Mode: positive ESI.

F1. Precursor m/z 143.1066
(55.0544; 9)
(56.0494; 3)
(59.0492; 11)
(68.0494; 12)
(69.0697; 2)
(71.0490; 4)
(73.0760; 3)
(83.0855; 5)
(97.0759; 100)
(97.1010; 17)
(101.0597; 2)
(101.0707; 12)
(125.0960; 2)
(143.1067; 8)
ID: The ion is C8H15O2+. Another ion of the same compound would help confirm this. The spectrum may be mixed. Eluted at 7.6 min. CE 40.

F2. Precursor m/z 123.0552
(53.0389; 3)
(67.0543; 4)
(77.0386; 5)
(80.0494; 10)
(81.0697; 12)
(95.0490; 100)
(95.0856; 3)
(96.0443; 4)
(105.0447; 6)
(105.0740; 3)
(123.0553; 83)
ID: The ion is C6H7N2O+. The spectrum may be mixed. Eluted at 7.6 min. CE 40.

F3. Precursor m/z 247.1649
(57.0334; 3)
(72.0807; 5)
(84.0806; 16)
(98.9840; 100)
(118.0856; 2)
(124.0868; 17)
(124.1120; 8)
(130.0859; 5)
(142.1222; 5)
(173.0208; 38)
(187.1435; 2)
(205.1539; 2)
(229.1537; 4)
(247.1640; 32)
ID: Ion formula probably C11H23N2O4+. A better scan would help confirm this. Much of the strong signal is not assigned to this ion. The spectrum may be mixed. Eluted at 7.6 min. CE 40.

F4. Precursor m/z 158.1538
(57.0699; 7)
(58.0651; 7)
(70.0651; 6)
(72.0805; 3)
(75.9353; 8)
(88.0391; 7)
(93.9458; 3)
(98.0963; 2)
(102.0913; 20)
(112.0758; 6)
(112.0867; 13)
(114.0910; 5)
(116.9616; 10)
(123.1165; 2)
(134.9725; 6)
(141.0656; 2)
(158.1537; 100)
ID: Ion formula probably C9H20NO+. The spectrum may be mixed. Eluted at 7.6 min. CE 40.

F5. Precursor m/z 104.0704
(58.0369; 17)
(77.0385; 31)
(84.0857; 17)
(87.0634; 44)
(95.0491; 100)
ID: Ion formula probably C4H10NO2+. A better scan would help confirm this. Much of the strong signal is not assigned to this ion. Eluted at 7.7 min. CE 40.

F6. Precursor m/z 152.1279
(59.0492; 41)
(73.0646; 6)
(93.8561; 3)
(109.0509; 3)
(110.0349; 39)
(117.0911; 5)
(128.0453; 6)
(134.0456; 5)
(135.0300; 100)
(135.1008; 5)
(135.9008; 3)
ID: C6H18NO3+; most likely C6H14O3 as [M+NH4]+. No structure assigned. The spectrum may be mixed. Eluted at 7.7 min. CE 40.

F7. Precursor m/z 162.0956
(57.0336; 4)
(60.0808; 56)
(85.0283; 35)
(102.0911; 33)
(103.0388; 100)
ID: Ion formula probably C6H13N2O3+. The selected precursor is its M+1 isotope peak. The spectrum may be mixed. Eluted at 7.7 min. CE 40.

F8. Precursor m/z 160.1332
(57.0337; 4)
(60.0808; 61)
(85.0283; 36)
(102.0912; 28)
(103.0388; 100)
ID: The ion is C8H18NO2+. Eluted at 7.7 min. CE 40.
Assigned peaks: 60.0808: C3H10N+; 85.0283: C4H5O2+ loss of C4H13N; 102.0912: C5H12NO+ loss of C3H6O

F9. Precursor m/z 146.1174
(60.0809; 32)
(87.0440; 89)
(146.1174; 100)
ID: Tentatively Deoxycarnitine, C[N+](C)(C)CCCC(=O)O (C7H16NO2, [M]+). Eluted at 7.7 min. CE 40.
Candidates for C7H16NO2 [M]+, with the chance of each: Deoxycarnitine, C[N+](C)(C)CCCC(=O)O 0.62; Acetylcholine, CC(=O)OCC[N+](C)(C)C 0.10; other 0.28
Assigned peaks: 60.0809: C3H10N+ loss of C4H6O2; 87.0440: C4H7O2+ loss of C3H9N; 146.1174: C7H16NO2+ precursor

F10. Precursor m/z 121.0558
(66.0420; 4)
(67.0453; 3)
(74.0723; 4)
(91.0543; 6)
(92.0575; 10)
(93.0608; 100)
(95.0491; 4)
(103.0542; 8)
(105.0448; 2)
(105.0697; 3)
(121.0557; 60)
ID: The ion is C8H7O+. The selected precursor is its M+2 isotope peak. Eluted at 7.7 min. CE 40.

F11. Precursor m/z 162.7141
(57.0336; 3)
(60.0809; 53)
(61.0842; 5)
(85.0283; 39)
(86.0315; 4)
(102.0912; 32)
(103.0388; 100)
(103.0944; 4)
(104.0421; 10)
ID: Unknown. The spectrum may be mixed. Eluted at 7.7 min. CE 40.

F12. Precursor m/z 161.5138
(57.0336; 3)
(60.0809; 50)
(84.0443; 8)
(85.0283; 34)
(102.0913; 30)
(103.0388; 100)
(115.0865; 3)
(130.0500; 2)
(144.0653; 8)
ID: No annotation. The spectrum may be mixed. Eluted at 7.7 min. CE 40.

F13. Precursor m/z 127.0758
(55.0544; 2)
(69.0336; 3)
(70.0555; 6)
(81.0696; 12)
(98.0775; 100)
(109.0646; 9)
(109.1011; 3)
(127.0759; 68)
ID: Precursor loses CH2O2 to 81.0696. Low-mass fragments fit 109.0646 C7H9O+, 81.0696 C6H9+. Eluted at 7.7 min. CE 40.

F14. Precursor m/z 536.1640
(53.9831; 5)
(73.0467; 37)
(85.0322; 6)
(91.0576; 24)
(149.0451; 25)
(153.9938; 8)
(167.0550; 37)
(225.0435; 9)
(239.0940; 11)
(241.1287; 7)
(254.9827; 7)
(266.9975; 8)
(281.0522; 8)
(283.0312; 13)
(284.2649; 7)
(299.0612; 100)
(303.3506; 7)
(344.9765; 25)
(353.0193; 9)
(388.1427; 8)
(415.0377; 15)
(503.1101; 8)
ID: Likely siloxane background ion. Eluted at 7.7 min. CE 40.

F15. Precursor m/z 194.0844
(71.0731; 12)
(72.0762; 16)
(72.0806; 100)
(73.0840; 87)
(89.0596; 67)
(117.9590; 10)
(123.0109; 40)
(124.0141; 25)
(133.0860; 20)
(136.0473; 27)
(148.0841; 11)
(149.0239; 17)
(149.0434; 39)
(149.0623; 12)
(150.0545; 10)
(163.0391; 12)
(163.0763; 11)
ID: Ion formula probably C7H16NO3S+. A better scan would help confirm this. Much of the strong signal is not assigned to this ion. Eluted at 7.7 min. CE 40.

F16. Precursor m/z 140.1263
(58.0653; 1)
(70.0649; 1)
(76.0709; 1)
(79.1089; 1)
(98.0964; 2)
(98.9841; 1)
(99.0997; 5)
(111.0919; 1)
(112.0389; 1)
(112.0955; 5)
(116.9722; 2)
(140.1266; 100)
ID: The ion is C8H15N2+. The selected precursor is its M+1 isotope peak. Eluted at 7.7 min. CE 40.

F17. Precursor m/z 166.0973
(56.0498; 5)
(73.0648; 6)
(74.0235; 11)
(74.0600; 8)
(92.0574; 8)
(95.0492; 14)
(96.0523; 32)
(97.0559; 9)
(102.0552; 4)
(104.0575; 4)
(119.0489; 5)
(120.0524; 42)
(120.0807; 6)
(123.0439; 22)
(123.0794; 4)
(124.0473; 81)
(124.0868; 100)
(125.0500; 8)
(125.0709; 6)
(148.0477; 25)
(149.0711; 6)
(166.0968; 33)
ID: Ion formula probably C8H12N3O+. Much of the strong signal is not assigned to this ion. The spectrum may be mixed. Eluted at 7.7 min. CE 40.

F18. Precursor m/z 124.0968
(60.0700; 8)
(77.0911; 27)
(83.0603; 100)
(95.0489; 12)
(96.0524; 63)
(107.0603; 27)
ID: Not annotated. The spectrum may be mixed. Eluted at 7.7 min. CE 40.

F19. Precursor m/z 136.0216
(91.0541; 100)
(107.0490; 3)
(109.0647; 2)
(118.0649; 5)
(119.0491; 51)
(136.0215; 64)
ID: Ion formula probably C7H6NS+. The spectrum may be mixed. Eluted at 7.7 min. CE 40.

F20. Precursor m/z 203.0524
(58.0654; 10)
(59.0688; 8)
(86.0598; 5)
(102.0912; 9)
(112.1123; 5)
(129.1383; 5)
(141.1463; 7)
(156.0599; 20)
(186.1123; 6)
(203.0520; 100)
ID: Not annotated. Eluted at 7.7 min. CE 40.

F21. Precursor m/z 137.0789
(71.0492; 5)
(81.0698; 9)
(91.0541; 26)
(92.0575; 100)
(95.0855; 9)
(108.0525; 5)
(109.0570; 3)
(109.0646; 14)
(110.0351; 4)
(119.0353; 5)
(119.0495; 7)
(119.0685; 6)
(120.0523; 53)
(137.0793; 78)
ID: The ion is C8H10NO+. The selected precursor is its M+1 isotope peak. Eluted at 7.7 min. CE 40.

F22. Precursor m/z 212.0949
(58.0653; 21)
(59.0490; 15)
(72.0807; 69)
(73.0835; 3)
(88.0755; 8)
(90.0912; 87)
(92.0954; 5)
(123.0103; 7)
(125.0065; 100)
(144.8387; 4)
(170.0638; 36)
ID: C7H18NO4S+; most likely C7H17NO4S as [M+H]+. No structure assigned. Eluted at 7.7 min. CE 40.
Candidates for C7H17NO4S [M+H]+, with the chance of each: C[N+](C)(CCO)CCCS(=O)(=O)[O-] 0.34; CCN(CCO)CCCS(=O)(=O)O (in silico) 0.04; other 0.62
Assigned peaks: 58.0653: C3H8N+; 59.0490: C3H7O+; 72.0807: C4H10N+; 88.0755: C4H10NO+; 90.0912: C4H12NO+; 123.0103: C3H7O3S+ loss of C4H11NO

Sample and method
Instrument: Thermo Q Exactive HF-X Orbitrap
Study design: Untargeted metabolomics of mouse cortex and hippocampus compares normal daily sleep, rebound sleep after gentle sleep deprivation, and sickness sleep after LPS injection. All samples were collected at the same time of day to remove circadian effects.
Run details: run type: pooled QC; method: data-dependent MS/MS, positive mode; chromatography: HILIC; SeQuant ZIC- pHILIC (150 x 2.1mm,5um); material: Brain
Project: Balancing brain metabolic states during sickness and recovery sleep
